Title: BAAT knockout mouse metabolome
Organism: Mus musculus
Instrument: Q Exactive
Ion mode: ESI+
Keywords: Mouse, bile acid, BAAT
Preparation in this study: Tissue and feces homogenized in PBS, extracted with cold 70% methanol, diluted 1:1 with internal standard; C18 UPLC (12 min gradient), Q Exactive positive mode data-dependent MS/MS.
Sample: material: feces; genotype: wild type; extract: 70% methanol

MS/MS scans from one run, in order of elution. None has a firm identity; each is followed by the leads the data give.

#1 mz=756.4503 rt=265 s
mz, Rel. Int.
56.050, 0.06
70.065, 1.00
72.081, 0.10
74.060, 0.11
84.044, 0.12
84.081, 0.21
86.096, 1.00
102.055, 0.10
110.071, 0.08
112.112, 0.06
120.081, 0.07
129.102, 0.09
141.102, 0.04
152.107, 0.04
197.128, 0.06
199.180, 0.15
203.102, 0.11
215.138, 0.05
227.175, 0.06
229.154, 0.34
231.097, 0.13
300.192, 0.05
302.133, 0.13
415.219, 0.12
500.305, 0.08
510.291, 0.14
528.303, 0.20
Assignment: Small ions: 129.102 C6H13N2O+, 120.081 C8H10N+, 112.112 C7H14N+, 110.071 C5H8N3+, 102.055 C4H8NO2+, 86.096 C5H12N+, 84.081 C5H10N+, 84.044 C4H6NO+, 74.060 C3H8NO+, 72.081 C4H10N+, 70.065 C4H8N+, 56.050 C3H6N+.

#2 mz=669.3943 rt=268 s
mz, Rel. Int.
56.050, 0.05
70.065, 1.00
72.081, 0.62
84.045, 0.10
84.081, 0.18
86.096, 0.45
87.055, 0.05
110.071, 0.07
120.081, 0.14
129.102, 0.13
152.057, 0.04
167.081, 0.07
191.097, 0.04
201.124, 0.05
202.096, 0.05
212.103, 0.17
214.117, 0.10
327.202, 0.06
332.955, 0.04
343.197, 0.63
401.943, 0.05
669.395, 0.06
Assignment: C30H53N8O9+; most likely C30H52N8O9 as [M+H]+. No structure assigned. (p = 0.77).
Fragment ions: 56.050 = C3H6N+; 70.065 = C4H8N+; 72.081 = C4H10N+; 84.045 = C4H6NO+; 84.081 = C5H10N+; 86.096 = C5H12N+; 87.055 = C3H7N2O+; 110.071 = C5H8N3+; 120.081 = C8H10N+; 129.102 = C6H13N2O+; 152.057 = C5H6N5O+; 167.081 = C8H11N2O2+; 201.124 = C9H17N2O3+; 212.103 = C9H14N3O3+; 214.117 = C9H16N3O3+; 327.202 = C15H27N4O4+; 669.395 = C30H53N8O9+ precursor

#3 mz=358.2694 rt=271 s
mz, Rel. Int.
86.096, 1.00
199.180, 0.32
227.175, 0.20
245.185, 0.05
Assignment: C18H36N3O4+; most likely C18H35N3O4 as [M+H]+. No structure assigned. (p = 0.99).
Possible structures for C18H35N3O4 [M+H]+ (probability): Leu-leu-leu, CC(C)CC(N)C(=O)NC(CC(C)C)C(=O)NC(CC(C)C)C(=O)O: 0.15; Ile-Ile-Ile, CCC(C)C(N)C(=O)NC(C(=O)NC(C(=O)O)C(C)CC)C(C)CC: 0.04; other: 0.81
Fragment ions: 86.096 = C5H12N+; 199.180 = C11H23N2O+ (C7H13NO3 lost); 227.175 = C12H23N2O2+ (C6H13NO2 lost); 245.185 = C12H25N2O3+ (C6H11NO lost)

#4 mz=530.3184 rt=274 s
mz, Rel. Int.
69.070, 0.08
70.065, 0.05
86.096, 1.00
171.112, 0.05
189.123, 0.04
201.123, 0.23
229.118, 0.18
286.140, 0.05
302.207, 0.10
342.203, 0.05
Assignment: Tentatively CCC(C)C(N)C(=O)NCC(=O)NC(CC(=O)O)C(=O)NC(CC(C)C)C(=O)NC(C(=O)O)C(C)CC or a related isomer (C24H43N5O8, [M+H]+). (p = 0.51).
Fragment ions: 69.070 = C5H9+; 70.065 = C4H8N+; 86.096 = C5H12N+; 171.112 = C8H15N2O2+; 189.123 = C8H17N2O3+; 201.123 = C9H17N2O3+; 229.118 = C10H17N2O4+; 286.140 = C12H20N3O5+; 302.207 = C14H28N3O4+

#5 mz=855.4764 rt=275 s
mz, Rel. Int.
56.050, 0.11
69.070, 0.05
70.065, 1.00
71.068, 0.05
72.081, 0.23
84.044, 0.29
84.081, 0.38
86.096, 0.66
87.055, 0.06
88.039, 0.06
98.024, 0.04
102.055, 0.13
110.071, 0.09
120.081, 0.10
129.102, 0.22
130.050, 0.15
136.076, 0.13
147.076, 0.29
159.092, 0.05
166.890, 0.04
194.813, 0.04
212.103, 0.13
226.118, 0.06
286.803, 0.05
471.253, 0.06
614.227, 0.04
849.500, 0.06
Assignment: Ion formula probably C44H64N8NaO8+. Another ion of the same compound would help confirm this. (p = 0.64).
Fragment ions: 56.050 = C3H6N+; 69.070 = C5H9+; 70.065 = C4H8N+; 72.081 = C4H10N+; 84.044 = C4H6NO+; 84.081 = C5H10N+; 86.096 = C5H12N+; 87.055 = C3H7N2O+; 88.039 = C3H6NO2+; 98.024 = C4H4NO2+; 102.055 = C4H8NO2+; 110.071 = C5H8N3+; 120.081 = C8H10N+; 129.102 = C6H13N2O+; 130.050 = C5H8NO3+; 136.076 = C8H10NO+; 147.076 = C5H11N2O3+; 159.092 = C10H11N2+; 212.103 = C9H14N3O3+; 226.118 = C10H16N3O3+

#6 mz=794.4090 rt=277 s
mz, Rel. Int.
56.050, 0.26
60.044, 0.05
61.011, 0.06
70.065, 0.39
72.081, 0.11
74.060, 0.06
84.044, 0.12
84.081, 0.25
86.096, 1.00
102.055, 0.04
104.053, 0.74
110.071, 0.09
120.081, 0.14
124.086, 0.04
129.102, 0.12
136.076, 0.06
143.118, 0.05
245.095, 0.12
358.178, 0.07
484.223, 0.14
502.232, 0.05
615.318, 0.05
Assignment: Small ions: 136.076 C8H10NO+, 129.102 C6H13N2O+, 120.081 C8H10N+, 110.071 C5H8N3+, 86.096 C5H12N+, 84.081 C5H10N+, 84.044 C4H6NO+, 74.060 C3H8NO+, 72.081 C4H10N+, 70.065 C4H8N+, 56.050 C3H6N+.

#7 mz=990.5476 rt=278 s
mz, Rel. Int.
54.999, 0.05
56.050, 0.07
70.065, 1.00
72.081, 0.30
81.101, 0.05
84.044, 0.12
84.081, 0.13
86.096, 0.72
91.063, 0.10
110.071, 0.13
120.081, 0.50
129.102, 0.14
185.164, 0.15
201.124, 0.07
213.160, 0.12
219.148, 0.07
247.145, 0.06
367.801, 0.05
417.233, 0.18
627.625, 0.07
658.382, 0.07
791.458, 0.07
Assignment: C47H76N9O14+; most likely C47H75N9O14 as [M+H]+. No structure assigned. (p = 0.85).
Fragment ions: 56.050 = C3H6N+; 70.065 = C4H8N+; 72.081 = C4H10N+; 84.044 = C4H6NO+; 84.081 = C5H10N+; 86.096 = C5H12N+; 110.071 = C5H8N3+; 120.081 = C8H10N+; 129.102 = C6H13N2O+; 185.164 = C10H21N2O+; 201.124 = C9H17N2O3+; 213.160 = C11H21N2O2+; 219.148 = C13H19N2O+

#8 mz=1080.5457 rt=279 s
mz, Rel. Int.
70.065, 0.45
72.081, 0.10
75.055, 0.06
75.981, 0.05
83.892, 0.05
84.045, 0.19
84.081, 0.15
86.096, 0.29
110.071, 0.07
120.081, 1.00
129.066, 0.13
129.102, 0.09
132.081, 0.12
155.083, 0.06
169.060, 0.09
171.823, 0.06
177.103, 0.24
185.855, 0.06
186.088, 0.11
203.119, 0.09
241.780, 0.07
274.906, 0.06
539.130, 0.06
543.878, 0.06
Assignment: Small ions: 169.060 C7H9N2O3+, 132.081 C9H10N+, 129.102 C6H13N2O+, 129.066 C5H9N2O2+, 120.081 C8H10N+, 110.071 C5H8N3+, 86.096 C5H12N+, 84.081 C5H10N+, 84.045 C4H6NO+, 75.055 C2H7N2O+, 72.081 C4H10N+, 70.065 C4H8N+.

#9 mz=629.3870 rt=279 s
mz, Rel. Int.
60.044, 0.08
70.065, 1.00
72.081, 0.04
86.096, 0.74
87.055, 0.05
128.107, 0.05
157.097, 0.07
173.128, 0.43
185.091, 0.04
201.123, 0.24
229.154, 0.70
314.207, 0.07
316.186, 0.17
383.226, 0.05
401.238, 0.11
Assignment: C29H53N6O9+; most likely C29H52N6O9 as [M+H]+. No structure assigned. (p = 0.79).
Fragment ions: 60.044 = C2H6NO+; 70.065 = C4H8N+; 72.081 = C4H10N+; 86.096 = C5H12N+; 87.055 = C3H7N2O+; 128.107 = C7H14NO+; 157.097 = C7H13N2O2+; 173.128 = C8H17N2O2+; 185.091 = C8H13N2O3+; 201.123 = C9H17N2O3+; 229.154 = C11H21N2O3+; 314.207 = C15H28N3O4+; 316.186 = C14H26N3O5+; 383.226 = C17H35O9+; 401.238 = C18H33N4O6+

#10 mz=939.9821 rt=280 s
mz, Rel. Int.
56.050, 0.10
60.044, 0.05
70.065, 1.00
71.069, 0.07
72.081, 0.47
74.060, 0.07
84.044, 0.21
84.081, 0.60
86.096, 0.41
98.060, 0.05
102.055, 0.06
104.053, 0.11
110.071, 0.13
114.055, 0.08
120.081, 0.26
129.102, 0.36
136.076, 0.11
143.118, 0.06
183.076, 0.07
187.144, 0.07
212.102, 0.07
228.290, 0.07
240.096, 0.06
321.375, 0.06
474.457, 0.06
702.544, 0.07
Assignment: Small ions: 143.118 C7H15N2O+, 136.076 C8H10NO+, 129.102 C6H13N2O+, 120.081 C8H10N+, 114.055 C5H8NO2+, 110.071 C5H8N3+, 102.055 C4H8NO2+, 98.060 C5H8NO+, 86.096 C5H12N+, 84.081 C5H10N+, 84.044 C4H6NO+, 74.060 C3H8NO+, 72.081 C4H10N+, 70.065 C4H8N+, 60.044 C2H6NO+, 56.050 C3H6N+.

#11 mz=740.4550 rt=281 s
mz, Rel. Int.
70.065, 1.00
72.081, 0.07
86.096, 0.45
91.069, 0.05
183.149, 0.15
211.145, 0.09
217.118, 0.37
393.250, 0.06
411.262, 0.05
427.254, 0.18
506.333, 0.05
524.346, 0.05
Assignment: Tentatively CCC(C)C(NC(=O)C1CCCN1C(=O)C(NC(=O)C1CCCN1C(=O)C(NC(=O)C(N)CO)C(C)CC)C(C)O)C(=O)NC(CC(C)C)C(=O)O or a related isomer (C35H61N7O10, [M+H]+). (p = 0.50).
Fragment ions: 70.065 = C4H8N+; 72.081 = C4H10N+; 86.096 = C5H12N+; 183.149 = C10H19N2O+; 211.145 = C11H19N2O2+; 217.118 = C9H17N2O4+; 393.250 = C20H33N4O4+

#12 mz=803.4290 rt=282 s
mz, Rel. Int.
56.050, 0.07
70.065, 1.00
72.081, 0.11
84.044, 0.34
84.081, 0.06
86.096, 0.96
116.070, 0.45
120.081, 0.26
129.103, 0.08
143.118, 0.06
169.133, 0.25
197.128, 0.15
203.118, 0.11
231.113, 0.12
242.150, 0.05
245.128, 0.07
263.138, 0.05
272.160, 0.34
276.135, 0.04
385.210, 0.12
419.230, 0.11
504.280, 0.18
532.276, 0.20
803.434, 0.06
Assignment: Small ions: 169.133 C9H17N2O+, 129.103 C6H13N2O+, 120.081 C8H10N+, 116.070 C5H10NO2+, 86.096 C5H12N+, 84.081 C5H10N+, 84.044 C4H6NO+, 72.081 C4H10N+, 70.065 C4H8N+, 56.050 C3H6N+.

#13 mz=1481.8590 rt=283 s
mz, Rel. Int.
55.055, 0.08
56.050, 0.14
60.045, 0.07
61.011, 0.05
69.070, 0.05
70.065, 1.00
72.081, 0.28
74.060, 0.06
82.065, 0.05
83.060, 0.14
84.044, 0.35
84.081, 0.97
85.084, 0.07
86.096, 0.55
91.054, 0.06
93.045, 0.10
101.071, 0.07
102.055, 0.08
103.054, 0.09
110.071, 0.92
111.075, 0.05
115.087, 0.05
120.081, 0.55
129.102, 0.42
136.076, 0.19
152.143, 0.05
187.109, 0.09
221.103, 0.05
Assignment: Small ions: 152.143 C10H18N+, 136.076 C8H10NO+, 129.102 C6H13N2O+, 120.081 C8H10N+, 110.071 C5H8N3+, 103.054 C8H7+, 102.055 C4H8NO2+, 101.071 C4H9N2O+, 93.045 C5H5N2+, 91.054 C7H7+, 86.096 C5H12N+, 84.081 C5H10N+, 84.044 C4H6NO+, 83.060 C4H7N2+, 82.065 C5H8N+, 74.060 C3H8NO+, 72.081 C4H10N+, 70.065 C4H8N+, 69.070 C5H9+, 60.045 C2H6NO+, 56.050 C3H6N+, 55.055 C4H7+.

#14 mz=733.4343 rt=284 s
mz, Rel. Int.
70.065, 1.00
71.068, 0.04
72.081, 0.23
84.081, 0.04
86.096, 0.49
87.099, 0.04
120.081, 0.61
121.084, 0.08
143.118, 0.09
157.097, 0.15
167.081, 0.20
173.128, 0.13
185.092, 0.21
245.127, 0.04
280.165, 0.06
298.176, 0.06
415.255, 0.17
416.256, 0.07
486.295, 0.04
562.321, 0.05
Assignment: Ion formula probably C36H58N7O9+. What was isolated is the M+1 isotope of that ion. (p = 0.70)

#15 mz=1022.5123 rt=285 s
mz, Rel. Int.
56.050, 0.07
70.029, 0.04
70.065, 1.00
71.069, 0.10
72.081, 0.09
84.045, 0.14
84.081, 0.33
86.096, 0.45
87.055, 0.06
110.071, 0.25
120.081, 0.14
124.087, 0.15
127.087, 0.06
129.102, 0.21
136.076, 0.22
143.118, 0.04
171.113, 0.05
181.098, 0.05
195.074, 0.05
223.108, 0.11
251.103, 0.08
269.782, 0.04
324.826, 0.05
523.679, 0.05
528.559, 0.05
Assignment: Small ions: 171.113 C8H15N2O2+, 136.076 C8H10NO+, 129.102 C6H13N2O+, 127.087 C6H11N2O+, 120.081 C8H10N+, 110.071 C5H8N3+, 87.055 C3H7N2O+, 86.096 C5H12N+, 84.081 C5H10N+, 84.045 C4H6NO+, 72.081 C4H10N+, 70.065 C4H8N+, 56.050 C3H6N+.

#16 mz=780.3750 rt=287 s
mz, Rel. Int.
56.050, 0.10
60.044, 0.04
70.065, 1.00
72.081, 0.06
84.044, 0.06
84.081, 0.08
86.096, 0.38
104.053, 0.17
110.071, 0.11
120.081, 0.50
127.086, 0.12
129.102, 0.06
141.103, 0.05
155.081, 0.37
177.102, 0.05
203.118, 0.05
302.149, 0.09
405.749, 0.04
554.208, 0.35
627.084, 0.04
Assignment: Small ions: 155.081 C7H11N2O2+, 141.103 C7H13N2O+, 129.102 C6H13N2O+, 127.086 C6H11N2O+, 120.081 C8H10N+, 110.071 C5H8N3+, 86.096 C5H12N+, 84.081 C5H10N+, 84.044 C4H6NO+, 72.081 C4H10N+, 70.065 C4H8N+, 56.050 C3H6N+.

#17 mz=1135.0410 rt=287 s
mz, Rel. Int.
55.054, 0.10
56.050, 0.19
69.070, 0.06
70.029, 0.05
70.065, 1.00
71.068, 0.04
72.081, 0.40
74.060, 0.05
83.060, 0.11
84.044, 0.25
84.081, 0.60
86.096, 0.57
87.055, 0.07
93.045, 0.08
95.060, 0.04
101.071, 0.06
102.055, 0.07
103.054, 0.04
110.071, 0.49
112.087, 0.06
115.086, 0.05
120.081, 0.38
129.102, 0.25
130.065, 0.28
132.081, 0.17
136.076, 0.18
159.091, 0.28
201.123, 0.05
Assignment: Small ions: 159.091 C10H11N2+, 136.076 C8H10NO+, 132.081 C9H10N+, 130.065 C9H8N+, 129.102 C6H13N2O+, 120.081 C8H10N+, 115.086 C5H11N2O+, 112.087 C5H10N3+, 110.071 C5H8N3+, 102.055 C4H8NO2+, 101.071 C4H9N2O+, 93.045 C5H5N2+, 87.055 C3H7N2O+, 86.096 C5H12N+, 84.081 C5H10N+, 84.044 C4H6NO+, 83.060 C4H7N2+, 72.081 C4H10N+, 70.065 C4H8N+, 70.029 C3H4NO+, 69.070 C5H9+, 56.050 C3H6N+, 55.054 C4H7+.

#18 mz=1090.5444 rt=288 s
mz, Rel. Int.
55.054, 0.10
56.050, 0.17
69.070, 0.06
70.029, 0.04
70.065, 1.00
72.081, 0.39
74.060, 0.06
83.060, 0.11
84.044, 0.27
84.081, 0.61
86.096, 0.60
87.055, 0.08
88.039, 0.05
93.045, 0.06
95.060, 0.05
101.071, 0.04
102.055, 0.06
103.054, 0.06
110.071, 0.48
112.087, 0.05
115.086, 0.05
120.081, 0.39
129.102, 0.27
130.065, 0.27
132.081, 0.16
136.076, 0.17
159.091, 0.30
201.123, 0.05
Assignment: Small ions: 159.091 C10H11N2+, 136.076 C8H10NO+, 132.081 C9H10N+, 130.065 C9H8N+, 129.102 C6H13N2O+, 120.081 C8H10N+, 112.087 C5H10N3+, 110.071 C5H8N3+, 103.054 C8H7+, 102.055 C4H8NO2+, 93.045 C5H5N2+, 87.055 C3H7N2O+, 86.096 C5H12N+, 84.081 C5H10N+, 84.044 C4H6NO+, 83.060 C4H7N2+, 74.060 C3H8NO+, 72.081 C4H10N+, 70.065 C4H8N+, 69.070 C5H9+, 56.050 C3H6N+, 55.054 C4H7+.

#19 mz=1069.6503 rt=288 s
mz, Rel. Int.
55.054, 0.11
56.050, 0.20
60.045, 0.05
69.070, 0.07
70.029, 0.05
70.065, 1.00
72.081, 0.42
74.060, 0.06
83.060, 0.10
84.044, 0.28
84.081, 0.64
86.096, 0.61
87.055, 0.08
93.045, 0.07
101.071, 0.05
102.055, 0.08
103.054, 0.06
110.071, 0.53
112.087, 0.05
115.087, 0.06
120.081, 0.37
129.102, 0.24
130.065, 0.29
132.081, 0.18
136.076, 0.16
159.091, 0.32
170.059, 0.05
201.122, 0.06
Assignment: Small ions: 159.091 C10H11N2+, 136.076 C8H10NO+, 132.081 C9H10N+, 130.065 C9H8N+, 129.102 C6H13N2O+, 120.081 C8H10N+, 115.087 C5H11N2O+, 112.087 C5H10N3+, 110.071 C5H8N3+, 103.054 C8H7+, 102.055 C4H8NO2+, 93.045 C5H5N2+, 87.055 C3H7N2O+, 86.096 C5H12N+, 84.081 C5H10N+, 84.044 C4H6NO+, 83.060 C4H7N2+, 74.060 C3H8NO+, 72.081 C4H10N+, 70.065 C4H8N+, 70.029 C3H4NO+, 69.070 C5H9+, 60.045 C2H6NO+, 56.050 C3H6N+, 55.054 C4H7+.
